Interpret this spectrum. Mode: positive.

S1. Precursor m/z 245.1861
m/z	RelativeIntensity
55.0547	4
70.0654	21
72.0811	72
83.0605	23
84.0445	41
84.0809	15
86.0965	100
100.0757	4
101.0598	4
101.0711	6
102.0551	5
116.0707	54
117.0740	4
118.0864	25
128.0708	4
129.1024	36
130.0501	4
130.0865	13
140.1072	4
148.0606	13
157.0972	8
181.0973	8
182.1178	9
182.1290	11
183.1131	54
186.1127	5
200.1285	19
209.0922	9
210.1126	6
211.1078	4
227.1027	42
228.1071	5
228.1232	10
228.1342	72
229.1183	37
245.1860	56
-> Tentative composition C12H25N2O3+. RT = 0.3 min.
Ranked candidates for C12H24N2O3 [M+H]+: 6% H-Leu-Ile-OH, CCC(C)C(NC(=O)C(N)CC(C)C)C(=O)O | 4% H-Ile-Leu-OH, CCC(C)C(N)C(=O)NC(CC(C)C)C(=O)O | 90% not listed

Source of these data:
Organism or sample type: Homo sapiens
Mass spectrometer: Q Exactive
Study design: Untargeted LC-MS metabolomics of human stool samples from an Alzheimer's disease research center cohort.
Material: stool
Data set: U19 Stanford ADRC Samples
